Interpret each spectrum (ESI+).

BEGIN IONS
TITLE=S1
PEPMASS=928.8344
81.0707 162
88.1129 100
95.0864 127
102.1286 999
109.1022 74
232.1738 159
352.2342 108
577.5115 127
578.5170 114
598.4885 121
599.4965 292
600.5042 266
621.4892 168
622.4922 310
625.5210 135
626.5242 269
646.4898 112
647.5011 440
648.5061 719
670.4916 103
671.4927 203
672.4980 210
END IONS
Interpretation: Tentative composition C59H110NO6+. This scan alone may not settle the call. The spectrum may be mixed. RT = 16.3 min CE 25.

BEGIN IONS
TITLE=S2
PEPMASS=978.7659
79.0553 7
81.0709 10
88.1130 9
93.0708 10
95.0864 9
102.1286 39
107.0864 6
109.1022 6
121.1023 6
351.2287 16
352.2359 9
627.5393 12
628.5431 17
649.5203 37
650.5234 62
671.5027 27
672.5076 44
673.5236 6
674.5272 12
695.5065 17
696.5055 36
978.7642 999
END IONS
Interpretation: Tentative composition C63H102NaO6+. What was isolated is the M+1 isotope of that ion. RT = 16.3 min CE 25.

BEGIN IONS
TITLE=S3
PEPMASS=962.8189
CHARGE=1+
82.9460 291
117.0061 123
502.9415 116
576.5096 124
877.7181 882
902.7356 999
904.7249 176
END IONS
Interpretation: Tentative composition C62H108NO6+. This scan alone may not settle the call. RT = 16.3 min CE 25.

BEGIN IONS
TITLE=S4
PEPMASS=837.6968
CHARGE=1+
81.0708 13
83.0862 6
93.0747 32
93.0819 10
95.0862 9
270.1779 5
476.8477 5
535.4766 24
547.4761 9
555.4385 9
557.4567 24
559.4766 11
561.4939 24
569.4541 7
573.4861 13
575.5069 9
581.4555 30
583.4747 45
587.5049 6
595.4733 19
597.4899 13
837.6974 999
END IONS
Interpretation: Tentative composition C52H94NaO6+. RT = 16.3 min CE 25.
Peak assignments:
- 81.0708 C6H9+
- 83.0862 C6H11+
- 95.0862 C7H11+
- 535.4766 C34H63O4+
- 557.4567 C34H62NaO4+
- 561.4939 C36H65O4+
- 587.5049 C36H68NaO4+
- 595.4733 C37H64NaO4+
- 597.4899 C37H66NaO4+
- 837.6974 C52H94NaO6+ precursor

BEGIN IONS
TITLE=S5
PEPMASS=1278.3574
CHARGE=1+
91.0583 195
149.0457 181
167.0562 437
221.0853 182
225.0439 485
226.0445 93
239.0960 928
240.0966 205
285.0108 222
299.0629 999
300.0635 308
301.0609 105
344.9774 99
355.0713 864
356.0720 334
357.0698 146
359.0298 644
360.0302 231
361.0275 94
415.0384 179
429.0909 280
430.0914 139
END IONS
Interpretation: Reads as siloxane background ion. Confidence 0.95. RT = 16.2 min CE 25.

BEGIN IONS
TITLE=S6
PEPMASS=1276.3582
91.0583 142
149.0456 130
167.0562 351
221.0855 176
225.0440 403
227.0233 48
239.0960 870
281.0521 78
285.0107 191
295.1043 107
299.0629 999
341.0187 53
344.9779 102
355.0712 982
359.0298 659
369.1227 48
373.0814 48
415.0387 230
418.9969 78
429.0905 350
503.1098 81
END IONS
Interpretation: Reads as siloxane background ion. Confidence 0.95. RT = 16.2 min CE 25.

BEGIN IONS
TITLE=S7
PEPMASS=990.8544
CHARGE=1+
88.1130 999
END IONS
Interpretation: Tentative composition C64H112NO6+. Class: Glycerolipids. This scan alone may not settle the call. Confidence 0.82. RT = 16.2 min CE 25.

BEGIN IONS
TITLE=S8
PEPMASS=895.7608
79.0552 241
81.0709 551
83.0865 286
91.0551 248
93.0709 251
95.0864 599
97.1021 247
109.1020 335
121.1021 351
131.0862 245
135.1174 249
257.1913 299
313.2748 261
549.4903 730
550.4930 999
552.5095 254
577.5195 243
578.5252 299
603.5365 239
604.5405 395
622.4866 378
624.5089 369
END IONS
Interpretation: Ion formula C57H100NO6+; adduct and structure open. Class: Glycerolipids. What was isolated is the M+1 isotope of that ion. Confidence 0.96. RT = 16.3 min CE 25.

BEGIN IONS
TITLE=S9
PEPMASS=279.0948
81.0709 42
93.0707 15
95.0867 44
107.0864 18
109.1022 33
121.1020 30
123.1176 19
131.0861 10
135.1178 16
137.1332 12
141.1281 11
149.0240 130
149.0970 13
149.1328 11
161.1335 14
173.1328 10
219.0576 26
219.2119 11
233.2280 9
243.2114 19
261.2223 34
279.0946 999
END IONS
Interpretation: Tentative composition C18H16OP+. RT = 16.3 min CE 25.

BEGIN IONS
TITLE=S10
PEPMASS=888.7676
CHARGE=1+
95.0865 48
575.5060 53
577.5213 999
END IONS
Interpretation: Ion formula C55H102NO7+; adduct and structure open. RT = 16.2 min CE 25.

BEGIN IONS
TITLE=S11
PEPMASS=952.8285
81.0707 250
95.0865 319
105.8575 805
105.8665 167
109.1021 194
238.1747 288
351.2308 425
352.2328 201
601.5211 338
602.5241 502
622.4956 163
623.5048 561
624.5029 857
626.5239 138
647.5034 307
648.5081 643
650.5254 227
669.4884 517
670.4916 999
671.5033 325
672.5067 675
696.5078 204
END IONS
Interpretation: Tentative composition C61H108NO6+. What was isolated is the M+2 isotope of that ion. The spectrum may be mixed. RT = 16.3 min CE 25.

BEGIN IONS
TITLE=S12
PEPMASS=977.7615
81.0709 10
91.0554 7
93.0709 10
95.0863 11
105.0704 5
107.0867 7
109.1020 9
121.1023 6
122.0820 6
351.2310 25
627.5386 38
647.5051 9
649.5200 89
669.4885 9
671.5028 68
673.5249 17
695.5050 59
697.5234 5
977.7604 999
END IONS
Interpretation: Tentative composition C63H102NaO6+. RT = 16.3 min CE 25.
Peak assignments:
- 81.0709 C6H9+
- 91.0554 C7H7+
- 93.0709 C7H9+
- 95.0863 C7H11+
- 105.0704 C8H9+
- 107.0867 C8H11+
- 109.1020 C8H13+
- 121.1023 C9H13+
- 351.2310 C22H32NaO2+
- 647.5051 C41H68NaO4+
- 649.5200 C41H70NaO4+
- 669.4885 C43H66NaO4+
- 695.5050 C45H68NaO4+
- 977.7604 C63H102NaO6+ precursor

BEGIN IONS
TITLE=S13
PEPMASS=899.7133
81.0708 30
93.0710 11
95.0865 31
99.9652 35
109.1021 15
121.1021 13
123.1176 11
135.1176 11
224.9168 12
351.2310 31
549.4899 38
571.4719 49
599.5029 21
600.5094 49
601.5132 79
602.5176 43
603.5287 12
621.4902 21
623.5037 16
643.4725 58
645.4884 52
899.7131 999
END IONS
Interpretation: Ion formula C57H96NaO6+; adduct and structure open. Class: Glycerolipids. Confidence 0.90. RT = 16.2 min CE 25.
Peak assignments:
- 81.0708 C6H9+
- 93.0710 C7H9+
- 95.0865 C7H11+
- 109.1021 C8H13+
- 121.1021 C9H13+
- 123.1176 C9H15+
- 135.1176 C10H15+
- 351.2310 C22H32NaO2+
- 623.5037 C39H68NaO4+
- 643.4725 C41H64NaO4+
- 645.4884 C41H66NaO4+
- 899.7131 C57H96NaO6+ precursor

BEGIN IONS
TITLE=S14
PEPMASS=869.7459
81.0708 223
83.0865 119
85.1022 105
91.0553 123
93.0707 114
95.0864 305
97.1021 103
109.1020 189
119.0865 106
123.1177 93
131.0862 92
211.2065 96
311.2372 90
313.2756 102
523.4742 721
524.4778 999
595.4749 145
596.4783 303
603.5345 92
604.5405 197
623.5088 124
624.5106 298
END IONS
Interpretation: Ion formula C55H98NO6+; adduct and structure open. Class: Glycerolipids. What was isolated is the M+1 isotope of that ion. Confidence 0.98. RT = 16.2 min CE 25.

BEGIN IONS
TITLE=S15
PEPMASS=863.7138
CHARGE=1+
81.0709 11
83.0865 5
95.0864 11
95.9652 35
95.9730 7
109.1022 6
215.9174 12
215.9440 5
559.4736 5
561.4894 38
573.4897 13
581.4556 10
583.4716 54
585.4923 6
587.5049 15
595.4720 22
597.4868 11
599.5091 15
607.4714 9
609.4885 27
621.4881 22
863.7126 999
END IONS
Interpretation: Ion formula C54H96NaO6+; adduct and structure open. Class: Glycerolipids. Confidence 0.99. RT = 16.3 min CE 25.
Peak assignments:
- 81.0709 C6H9+
- 83.0865 C6H11+
- 95.0864 C7H11+
- 109.1022 C8H13+
- 559.4736 C34H64NaO4+
- 561.4894 C34H66NaO4+
- 573.4897 C35H66NaO4+
- 587.5049 C36H68NaO4+
- 599.5091 C39H67O4+
- 609.4885 C38H66NaO4+
- 621.4881 C39H66NaO4+
- 863.7126 C54H96NaO6+ precursor

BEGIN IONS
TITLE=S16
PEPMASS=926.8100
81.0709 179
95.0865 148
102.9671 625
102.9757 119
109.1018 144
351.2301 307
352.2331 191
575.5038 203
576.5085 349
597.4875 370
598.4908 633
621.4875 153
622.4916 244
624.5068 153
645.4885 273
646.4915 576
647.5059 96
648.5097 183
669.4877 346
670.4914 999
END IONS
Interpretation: Tentative composition C59H106NO6+. What was isolated is the M+2 isotope of that ion. The spectrum may be mixed. RT = 16.3 min CE 25.

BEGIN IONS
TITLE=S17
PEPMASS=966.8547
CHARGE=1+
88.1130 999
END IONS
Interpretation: Tentative composition C62H112NO6+. Confidence 0.81. RT = 16.3 min CE 25.

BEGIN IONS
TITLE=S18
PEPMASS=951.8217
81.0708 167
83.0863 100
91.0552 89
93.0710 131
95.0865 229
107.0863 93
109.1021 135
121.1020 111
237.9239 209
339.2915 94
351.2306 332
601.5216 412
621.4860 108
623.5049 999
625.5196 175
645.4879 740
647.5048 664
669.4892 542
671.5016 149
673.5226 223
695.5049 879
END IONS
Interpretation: Tentative composition C61H108NO6+. What was isolated is the M+1 isotope of that ion. The spectrum may be mixed. RT = 16.3 min CE 25.

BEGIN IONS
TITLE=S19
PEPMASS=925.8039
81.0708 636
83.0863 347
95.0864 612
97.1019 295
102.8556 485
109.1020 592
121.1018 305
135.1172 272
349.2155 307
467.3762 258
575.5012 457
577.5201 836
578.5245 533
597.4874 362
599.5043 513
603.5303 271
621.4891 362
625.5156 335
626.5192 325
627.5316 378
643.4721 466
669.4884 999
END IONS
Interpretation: Tentative composition C58H105N2O6+. This ion alone may not settle the call. Confidence 0.78. RT = 16.3 min CE 25.
Peak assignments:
- 81.0708 C6H9+
- 83.0863 C6H11+
- 95.0864 C7H11+
- 97.1019 C7H13+
- 109.1020 C8H13+
- 121.1018 C9H13+
- 135.1172 C10H15+
- 349.2155 C19H29N2O4+
- 467.3762 C28H51O5+
- 577.5201 C32H69N2O6+
- 597.4874 C34H65N2O6+
- 599.5043 C34H67N2O6+
- 621.4891 C36H65N2O6+
- 626.5192 C40H68NO4+
- 643.4721 C38H63N2O6+

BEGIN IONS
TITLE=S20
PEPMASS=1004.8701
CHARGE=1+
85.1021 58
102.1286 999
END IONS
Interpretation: Tentative composition C65H114NO6+. Confidence 0.75. RT = 16.2 min CE 25.
Peak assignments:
- 85.1021 C6H13+
- 102.1286 C6H16N+

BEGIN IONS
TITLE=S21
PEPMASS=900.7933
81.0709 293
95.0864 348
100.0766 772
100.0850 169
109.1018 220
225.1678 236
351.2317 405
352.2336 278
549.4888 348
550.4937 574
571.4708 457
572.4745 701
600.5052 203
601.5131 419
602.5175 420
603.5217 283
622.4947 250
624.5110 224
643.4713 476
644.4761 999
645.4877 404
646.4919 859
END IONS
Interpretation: Tentative composition C57H104NO6+. What was isolated is the M+2 isotope of that ion. The spectrum may be mixed. RT = 16.2 min CE 25.

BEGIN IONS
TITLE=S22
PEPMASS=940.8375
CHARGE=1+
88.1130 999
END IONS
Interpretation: Tentative composition C60H110NO6+. Confidence 0.74. RT = 16.2 min CE 25.

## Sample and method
Species: Mus musculus
Acquired on: Thermo Q Exactive Plus Orbitrap
Time: 16 weeks
Method: positive mode, reversed phase C18
Genotype: LBP overexpression knock-in (LBP KI/KI)
Treatment: high-fat diet
Material: liver
Sample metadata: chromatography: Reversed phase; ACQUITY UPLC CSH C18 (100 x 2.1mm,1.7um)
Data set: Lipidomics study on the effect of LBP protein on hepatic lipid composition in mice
